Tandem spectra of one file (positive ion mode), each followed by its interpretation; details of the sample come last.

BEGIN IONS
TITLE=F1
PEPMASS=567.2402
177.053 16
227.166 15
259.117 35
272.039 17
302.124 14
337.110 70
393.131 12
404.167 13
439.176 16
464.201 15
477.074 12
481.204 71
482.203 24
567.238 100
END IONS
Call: Formula candidates: C23H39N2O14+, score 0.14. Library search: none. Elutes at 2.2 min.

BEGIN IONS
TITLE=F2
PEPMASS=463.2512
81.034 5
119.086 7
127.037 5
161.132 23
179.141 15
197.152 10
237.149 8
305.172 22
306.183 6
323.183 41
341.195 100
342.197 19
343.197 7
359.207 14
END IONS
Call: Low-mass fragments fit 161.132 C12H17+, 119.086 C9H11+, 81.034 C5H5O+. Formula candidates: C20H40NaO10+, score 0.12. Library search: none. Elutes at 4.3 min.

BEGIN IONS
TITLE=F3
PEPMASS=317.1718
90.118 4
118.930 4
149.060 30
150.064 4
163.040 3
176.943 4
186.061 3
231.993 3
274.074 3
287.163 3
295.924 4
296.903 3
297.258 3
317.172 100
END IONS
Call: Tentative composition C17H26NaO4+. Confidence 0.54. Elutes at 6.2 min.
Fragment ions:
  149.060 C9H9O2+
  163.040 C9H7O3+
  287.163 C16H24NaO3+ (CH2O lost)
  317.172 C17H26NaO4+ (precursor)

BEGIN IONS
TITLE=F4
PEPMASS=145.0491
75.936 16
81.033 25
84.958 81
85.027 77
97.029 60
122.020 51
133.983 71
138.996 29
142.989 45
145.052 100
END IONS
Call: Tentative composition C6H9O4+. Elutes at 0.6 min.

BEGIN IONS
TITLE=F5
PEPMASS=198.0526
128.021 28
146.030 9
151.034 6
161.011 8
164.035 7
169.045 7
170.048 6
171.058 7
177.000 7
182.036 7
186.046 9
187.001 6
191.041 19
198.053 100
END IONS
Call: Tentative composition C7H13KNO3+. Another ion of the same compound would help confirm this. Elutes at 0.3 min.

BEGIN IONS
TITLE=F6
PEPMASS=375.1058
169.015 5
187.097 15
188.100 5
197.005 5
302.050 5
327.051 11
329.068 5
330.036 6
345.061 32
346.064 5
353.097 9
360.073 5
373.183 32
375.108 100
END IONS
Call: Ion C19H19O8+, likely [M+H]+ of C19H18O8; structure open. Elutes at 5.2 min.

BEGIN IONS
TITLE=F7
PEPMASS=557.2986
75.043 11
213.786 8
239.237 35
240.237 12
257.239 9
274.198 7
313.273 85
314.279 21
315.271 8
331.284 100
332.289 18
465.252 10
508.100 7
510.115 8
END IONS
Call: A weak lead: SQMG 16:0, C25H48O11S, [M+H]+. Confidence 0.57. Elutes at 7.3 min.
Fragment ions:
  75.043 C3H7O2+
  239.237 C16H31O+
  313.273 C19H37O3+
  315.271 C19H39OS+
  331.284 C19H39O4+
  465.252 C22H41O8S+ (C3H8O3 lost)

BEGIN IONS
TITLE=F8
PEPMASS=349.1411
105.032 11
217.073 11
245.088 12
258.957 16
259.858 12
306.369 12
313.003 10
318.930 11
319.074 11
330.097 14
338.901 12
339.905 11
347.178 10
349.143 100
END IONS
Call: Tentative composition C20H22NaO4+. Another ion of the same compound would help confirm this. Much of the strong signal is not assigned to this ion. Elutes at 5.8 min.

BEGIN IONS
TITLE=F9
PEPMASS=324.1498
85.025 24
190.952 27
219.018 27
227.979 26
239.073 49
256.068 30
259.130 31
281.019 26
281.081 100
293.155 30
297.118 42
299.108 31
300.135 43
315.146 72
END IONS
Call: Formula: undetermined. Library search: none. Elutes at 3.5 min.

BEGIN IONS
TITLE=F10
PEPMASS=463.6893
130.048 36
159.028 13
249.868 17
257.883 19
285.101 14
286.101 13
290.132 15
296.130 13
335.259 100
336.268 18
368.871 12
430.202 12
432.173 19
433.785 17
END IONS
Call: Formula: undetermined. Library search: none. Elutes at 7.4 min.

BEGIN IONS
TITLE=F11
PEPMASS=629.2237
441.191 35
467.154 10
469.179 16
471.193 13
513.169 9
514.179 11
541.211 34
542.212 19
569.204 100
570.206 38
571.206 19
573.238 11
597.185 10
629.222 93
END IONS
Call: Tentative composition C30H38NaO13+. This scan alone may not settle the call. Confidence 0.79. Elutes at 7.2 min.
Fragment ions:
  469.179 C24H30NaO8+
  513.169 C25H30NaO10+
  629.222 C30H38NaO13+ (precursor)

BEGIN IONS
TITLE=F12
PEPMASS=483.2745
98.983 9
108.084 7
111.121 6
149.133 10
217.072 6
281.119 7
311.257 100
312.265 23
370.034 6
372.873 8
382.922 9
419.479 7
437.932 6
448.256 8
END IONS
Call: Low-mass fragments fit 149.133 C11H17+. Formula candidates: C29H39O6+, score 0.18. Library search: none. Elutes at 7.1 min.

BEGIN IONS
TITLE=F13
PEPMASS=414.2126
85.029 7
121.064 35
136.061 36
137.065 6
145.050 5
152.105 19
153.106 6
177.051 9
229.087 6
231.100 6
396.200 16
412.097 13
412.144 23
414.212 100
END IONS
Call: Losses from the precursor: H2O to 396.200. Low-mass fragments fit 85.029 C4H5O2+. Formula: undetermined. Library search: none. Elutes at 1.6 min.

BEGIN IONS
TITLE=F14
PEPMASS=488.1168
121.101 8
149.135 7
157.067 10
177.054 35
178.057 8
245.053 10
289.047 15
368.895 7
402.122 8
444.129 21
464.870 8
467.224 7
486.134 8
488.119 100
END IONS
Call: Ion C21H23NNaO11+, likely [M+Na]+ of C21H23NO11; structure open. Another ion of the same compound would help confirm this. Confidence 0.86. Elutes at 3.2 min.
Fragment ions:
  121.101 C9H13+
  177.054 C10H9O3+
  444.129 C20H23NNaO9+ (CO2 lost)
  488.119 C21H23NNaO11+ (precursor)

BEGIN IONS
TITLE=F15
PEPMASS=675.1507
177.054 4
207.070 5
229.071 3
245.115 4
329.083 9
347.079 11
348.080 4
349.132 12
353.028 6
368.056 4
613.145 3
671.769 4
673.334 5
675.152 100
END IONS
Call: Tentative composition C29H32NaO17+. Confidence 0.57. Elutes at 3.0 min.
Fragment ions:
  177.054 C10H9O3+
  229.071 C10H13O6+
  675.152 C29H32NaO17+ (precursor)

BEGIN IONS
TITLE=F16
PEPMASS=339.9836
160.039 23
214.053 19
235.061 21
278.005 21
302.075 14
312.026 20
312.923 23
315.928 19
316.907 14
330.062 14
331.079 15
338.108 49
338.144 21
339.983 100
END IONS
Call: Tentative composition C11H12NNaO4PS2+. Much of the strong signal is not assigned to this ion. Elutes at 5.6 min.

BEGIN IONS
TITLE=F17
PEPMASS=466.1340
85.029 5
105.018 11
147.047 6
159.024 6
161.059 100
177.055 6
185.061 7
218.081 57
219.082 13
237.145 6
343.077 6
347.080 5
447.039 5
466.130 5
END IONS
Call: Tentative composition C21H24NO11+. Confidence 0.66. Elutes at 2.8 min.
Fragment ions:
  85.029 C4H5O2+
  105.018 C3H5O4+
  161.059 C10H9O2+
  177.055 C10H9O3+
  185.061 C12H9O2+
  218.081 C12H12NO3+
  466.130 C21H24NO11+ (precursor)

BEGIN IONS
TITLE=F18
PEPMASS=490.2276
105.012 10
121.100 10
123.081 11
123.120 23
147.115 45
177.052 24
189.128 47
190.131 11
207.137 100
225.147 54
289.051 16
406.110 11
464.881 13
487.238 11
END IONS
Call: Tentative composition C22H36NO11+. Confidence 0.82. Elutes at 2.4 min.
Fragment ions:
  121.100 C9H13+
  123.081 C8H11O+
  189.128 C13H17O+
  207.137 C13H19O2+
  225.147 C13H21O3+

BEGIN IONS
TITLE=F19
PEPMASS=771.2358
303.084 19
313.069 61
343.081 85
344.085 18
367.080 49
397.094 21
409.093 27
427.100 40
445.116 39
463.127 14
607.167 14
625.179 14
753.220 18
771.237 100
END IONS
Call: [M+H]+ of C34H42O20; a weak lead is 7-O-[alpha-rhamnosyl-(1->2)-glucosyl]isoscoparin, COc1cc(-c2cc(=O)c3c(O)c(C4OC(CO)C(O)C(O)C4O)c(OC4OC(CO)C(O)C(O)C4OC4OC(C)C(O)C(O)C4O)cc3o2)ccc1O or something close to it. Confidence 0.52. Elutes at 2.4 min.
Fragment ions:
  303.084 C16H15O6+
  313.069 C17H13O6+
  343.081 C18H15O7+
  367.080 C20H15O7+
  409.093 C22H17O8+
  427.100 C22H19O9+
  625.179 C28H33O16+
  753.220 C34H41O19+ (H2O lost)
  771.237 C34H43O20+ (precursor)

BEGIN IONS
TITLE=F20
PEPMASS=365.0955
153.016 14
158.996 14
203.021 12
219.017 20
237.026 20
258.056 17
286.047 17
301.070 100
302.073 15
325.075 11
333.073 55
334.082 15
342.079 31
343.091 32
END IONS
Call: Likely metal adduct ion. Confidence 0.56. Elutes at 3.0 min.

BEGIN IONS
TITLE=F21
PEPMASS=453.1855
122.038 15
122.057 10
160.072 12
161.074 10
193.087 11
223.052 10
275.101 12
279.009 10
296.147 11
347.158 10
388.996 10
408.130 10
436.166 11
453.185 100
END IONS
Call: Ion C21H29N2O9+, likely [M+H]+ of C21H28N2O9; structure open. This scan alone may not settle the call. Confidence 0.88. Elutes at 1.5 min.
Ranked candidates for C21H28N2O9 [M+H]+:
  CN(C)CCc1c[nH]c2ccc(OC3OC(COC(=O)CC(=O)O)C(O)C(O)C3O)cc12 (in silico) 0.10
  CN(C)CCc1c[nH]c2cccc(OC3OC(COC(=O)CC(=O)O)C(O)C(O)C3O)c12 (in silico) 0.05
  something else 0.85
Fragment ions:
  275.101 C14H15N2O4+
  296.147 C15H22NO5+
  347.158 C18H23N2O5+
  408.130 C19H22NO9+ (C2H7N lost)
  453.185 C21H29N2O9+ (precursor)

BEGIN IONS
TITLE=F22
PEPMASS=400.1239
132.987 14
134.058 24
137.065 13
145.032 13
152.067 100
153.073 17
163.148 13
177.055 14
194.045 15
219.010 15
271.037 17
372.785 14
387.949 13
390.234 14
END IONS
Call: Tentative composition C17H22NO10+. This scan alone may not settle the call. Elutes at 3.0 min.

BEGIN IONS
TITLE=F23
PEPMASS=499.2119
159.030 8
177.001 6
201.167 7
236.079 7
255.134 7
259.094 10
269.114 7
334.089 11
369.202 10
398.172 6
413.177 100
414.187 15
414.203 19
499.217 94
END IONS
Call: Formula: undetermined. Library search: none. Elutes at 4.3 min.

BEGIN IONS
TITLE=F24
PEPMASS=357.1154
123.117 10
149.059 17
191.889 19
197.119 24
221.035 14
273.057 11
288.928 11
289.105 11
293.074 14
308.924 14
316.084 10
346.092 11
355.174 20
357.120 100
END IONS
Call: Low-mass fragments fit 123.117 C9H15+. Formula: undetermined. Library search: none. Elutes at 2.3 min.

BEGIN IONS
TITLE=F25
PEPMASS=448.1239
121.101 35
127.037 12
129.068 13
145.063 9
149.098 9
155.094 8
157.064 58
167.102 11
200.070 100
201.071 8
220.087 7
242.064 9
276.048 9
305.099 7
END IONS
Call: Tentative composition C21H22NO10+. Another ion of the same compound would help confirm this. Confidence 0.65. Elutes at 3.2 min.
Fragment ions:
  121.101 C9H13+
  129.068 C10H9+
  157.064 C11H9O+
  200.070 C12H10NO2+
  242.064 C10H12NO6+
  276.048 C13H10NO6+
  305.099 C16H17O6+

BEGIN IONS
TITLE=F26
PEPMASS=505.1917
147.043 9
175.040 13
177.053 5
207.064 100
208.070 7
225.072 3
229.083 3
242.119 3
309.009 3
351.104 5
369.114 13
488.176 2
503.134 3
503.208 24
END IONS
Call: [M+H]+ of C22H32O13; a weak lead is COc1cc(C=CC(=O)OCC2OC(OCC(O)C(C)(O)CO)C(O)C(O)C2O)cc(OC)c1O or something close to it. Likely class: Fatty Acyls. Confidence 0.50. Elutes at 2.3 min.
Ranked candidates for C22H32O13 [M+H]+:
  COc1cc(C=CC(=O)OCC2OC(OCC(O)C(C)(O)CO)C(O)C(O)C2O)cc(OC)c1O 0.25
  COc1cc(C=CC(=O)OCC2OC(OCC(C)(O)C(O)CO)C(O)C(O)C2O)cc(OC)c1O 0.10
  something else 0.65
Fragment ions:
  147.043 C9H7O2+
  175.040 C10H7O3+
  177.053 C10H9O3+
  207.064 C11H11O4+
  369.114 C17H21O9+

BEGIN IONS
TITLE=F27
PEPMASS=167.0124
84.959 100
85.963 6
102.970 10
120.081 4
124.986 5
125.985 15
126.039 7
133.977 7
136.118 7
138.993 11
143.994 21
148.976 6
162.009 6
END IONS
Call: Likely inorganic or metal-containing ion. Confidence 0.80. Elutes at 1.0 min.

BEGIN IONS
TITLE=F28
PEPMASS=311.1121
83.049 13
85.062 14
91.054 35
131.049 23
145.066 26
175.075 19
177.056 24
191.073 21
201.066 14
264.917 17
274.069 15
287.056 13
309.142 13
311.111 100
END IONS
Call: Tentative composition C15H19O7+. Elutes at 1.6 min.

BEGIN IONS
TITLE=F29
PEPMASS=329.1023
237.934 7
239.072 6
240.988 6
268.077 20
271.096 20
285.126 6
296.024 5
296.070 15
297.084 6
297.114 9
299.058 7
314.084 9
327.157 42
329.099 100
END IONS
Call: Tentative composition C18H17O6+. Elutes at 6.1 min.

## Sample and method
Organism: Citrus sinensis
MS platform: maXis 4G
Study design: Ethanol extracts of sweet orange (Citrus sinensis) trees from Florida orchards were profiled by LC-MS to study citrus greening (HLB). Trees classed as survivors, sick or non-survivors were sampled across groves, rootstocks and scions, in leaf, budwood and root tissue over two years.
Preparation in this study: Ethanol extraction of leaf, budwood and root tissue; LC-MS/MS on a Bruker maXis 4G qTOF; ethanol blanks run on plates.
Strain: Hamlin scion
Health: Survivor
Extract: ethanol
Genotype: rootstock Swingle
Setting: orchard grove
Material: Leaf
Disease rating: 2
Project: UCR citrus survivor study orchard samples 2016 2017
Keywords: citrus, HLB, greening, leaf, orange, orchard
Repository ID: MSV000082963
